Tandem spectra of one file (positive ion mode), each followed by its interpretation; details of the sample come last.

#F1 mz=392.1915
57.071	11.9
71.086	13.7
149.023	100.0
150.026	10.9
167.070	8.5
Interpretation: Small ions: 71.086 C5H11+, 57.071 C4H9+. Elutes at 1.0 min.

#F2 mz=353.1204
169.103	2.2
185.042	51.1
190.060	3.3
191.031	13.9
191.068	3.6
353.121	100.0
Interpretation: Unknown. Elutes at 1.1 min.

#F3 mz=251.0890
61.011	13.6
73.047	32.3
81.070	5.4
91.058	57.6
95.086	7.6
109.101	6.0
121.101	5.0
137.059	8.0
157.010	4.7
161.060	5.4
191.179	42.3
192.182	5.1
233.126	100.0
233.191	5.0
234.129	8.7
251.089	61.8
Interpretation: Small ions: 109.101 C8H13+, 95.086 C7H11+, 81.070 C6H9+. Elutes at 1.1 min.

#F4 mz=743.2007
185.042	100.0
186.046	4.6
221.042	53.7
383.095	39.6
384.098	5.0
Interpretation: Unknown. Elutes at 1.2 min.

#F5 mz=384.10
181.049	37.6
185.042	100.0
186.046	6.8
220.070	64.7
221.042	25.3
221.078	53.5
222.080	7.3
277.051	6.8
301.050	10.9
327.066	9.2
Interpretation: Likely formula C15H20O10 ([M+Na]+, ion C15H20NaO10+). What was isolated is the M+1 isotope of that ion. Elutes at 1.2 min.

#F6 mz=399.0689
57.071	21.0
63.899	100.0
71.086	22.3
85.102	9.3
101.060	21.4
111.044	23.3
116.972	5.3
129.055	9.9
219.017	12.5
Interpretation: Small ions: 129.055 C6H9O3+, 111.044 C6H7O2+, 101.060 C5H9O2+, 85.102 C6H13+, 71.086 C5H11+, 57.071 C4H9+. Elutes at 1.2 min.

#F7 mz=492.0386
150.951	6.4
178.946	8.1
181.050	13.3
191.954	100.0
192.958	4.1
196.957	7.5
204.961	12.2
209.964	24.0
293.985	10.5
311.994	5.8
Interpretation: Reads as inorganic or metal-containing ion. Elutes at 1.2 min.

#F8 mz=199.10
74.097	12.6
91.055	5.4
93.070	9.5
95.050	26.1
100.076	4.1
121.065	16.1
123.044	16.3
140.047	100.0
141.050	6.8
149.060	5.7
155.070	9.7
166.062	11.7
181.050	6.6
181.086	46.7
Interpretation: Small ions: 93.070 C7H9+, 91.055 C7H7+. Elutes at 1.2 min.

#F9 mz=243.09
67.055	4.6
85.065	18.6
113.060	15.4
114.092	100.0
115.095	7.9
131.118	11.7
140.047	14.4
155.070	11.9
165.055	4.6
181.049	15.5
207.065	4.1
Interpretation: Small ions: 131.118 C6H15N2O+, 114.092 C6H12NO+, 113.060 C6H9O2+, 85.065 C5H9O+. Elutes at 1.2 min.

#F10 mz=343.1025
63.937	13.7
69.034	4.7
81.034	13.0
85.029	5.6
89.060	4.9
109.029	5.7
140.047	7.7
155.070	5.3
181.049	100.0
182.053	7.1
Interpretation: Small ions: 109.029 C6H5O2+, 85.029 C4H5O2+, 81.034 C5H5O+. Elutes at 1.3 min.

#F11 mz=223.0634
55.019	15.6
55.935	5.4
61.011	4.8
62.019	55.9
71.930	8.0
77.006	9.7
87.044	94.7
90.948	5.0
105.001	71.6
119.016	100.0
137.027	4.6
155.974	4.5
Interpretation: Small ions: 87.044 C4H7O2+, 55.019 C3H3O+. Elutes at 1.3 min.

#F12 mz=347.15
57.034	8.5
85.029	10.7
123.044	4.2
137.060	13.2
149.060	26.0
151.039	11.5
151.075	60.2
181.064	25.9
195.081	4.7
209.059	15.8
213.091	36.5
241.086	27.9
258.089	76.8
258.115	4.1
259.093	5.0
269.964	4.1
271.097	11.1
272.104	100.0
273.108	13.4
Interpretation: Small ions: 85.029 C4H5O2+, 57.034 C3H5O+. Elutes at 1.3 min.

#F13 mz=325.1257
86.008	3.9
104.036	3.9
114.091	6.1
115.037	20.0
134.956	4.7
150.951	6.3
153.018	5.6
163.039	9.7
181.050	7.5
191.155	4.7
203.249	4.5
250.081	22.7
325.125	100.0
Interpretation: No confident match or formula. Elutes at 1.4 min.

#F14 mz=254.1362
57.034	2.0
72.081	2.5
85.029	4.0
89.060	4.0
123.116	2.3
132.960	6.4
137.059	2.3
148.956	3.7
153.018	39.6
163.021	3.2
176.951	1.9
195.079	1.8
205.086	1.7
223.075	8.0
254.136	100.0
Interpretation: Small ions: 123.116 C9H15+, 89.060 C4H9O2+, 85.029 C4H5O2+, 72.081 C4H10N+. Elutes at 1.4 min.

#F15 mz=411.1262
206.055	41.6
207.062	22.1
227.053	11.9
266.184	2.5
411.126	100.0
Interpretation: No annotation. Elutes at 1.4 min.

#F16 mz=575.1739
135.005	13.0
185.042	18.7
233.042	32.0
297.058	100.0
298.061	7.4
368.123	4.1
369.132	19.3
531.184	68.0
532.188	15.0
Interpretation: No confident match or formula. Elutes at 1.4 min.

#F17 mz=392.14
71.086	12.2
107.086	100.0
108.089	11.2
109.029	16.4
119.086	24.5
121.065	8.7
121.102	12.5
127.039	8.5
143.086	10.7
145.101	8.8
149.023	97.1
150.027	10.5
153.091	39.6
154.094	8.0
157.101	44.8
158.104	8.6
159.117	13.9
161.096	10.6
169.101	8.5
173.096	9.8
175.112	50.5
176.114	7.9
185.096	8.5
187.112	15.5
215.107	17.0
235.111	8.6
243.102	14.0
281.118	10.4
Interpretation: Small ions: 159.117 C12H15+, 157.101 C12H13+, 145.101 C11H13+, 143.086 C11H11+, 127.039 C6H7O3+, 121.065 C8H9O+, 119.086 C9H11+, 109.029 C6H5O2+, 107.086 C8H11+, 71.086 C5H11+. Elutes at 1.4 min.

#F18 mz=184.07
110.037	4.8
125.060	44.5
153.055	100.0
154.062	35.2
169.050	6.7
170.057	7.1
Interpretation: Unassigned. Elutes at 1.5 min.

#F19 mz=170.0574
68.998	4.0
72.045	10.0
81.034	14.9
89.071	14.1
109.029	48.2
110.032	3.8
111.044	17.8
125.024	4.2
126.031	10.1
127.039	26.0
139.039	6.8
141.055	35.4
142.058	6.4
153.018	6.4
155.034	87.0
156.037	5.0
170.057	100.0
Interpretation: Small ions: 141.055 C7H9O3+, 139.039 C7H7O3+, 127.039 C6H7O3+, 111.044 C6H7O2+, 109.029 C6H5O2+, 81.034 C5H5O+, 72.045 C3H6NO+. Elutes at 1.5 min.

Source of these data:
Organism: Euphorbiaceae
MS platform: Q-Exactive Plus
Preparation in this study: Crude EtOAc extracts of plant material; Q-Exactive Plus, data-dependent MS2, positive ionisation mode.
Method: Q-Exactive Plus, ddMS2, positive mode
Setting: New Caledonia
Extract: ethyl acetate
Material: plant crude extract
Data set: New Caledonian Euphorbiaceae part1
MassIVE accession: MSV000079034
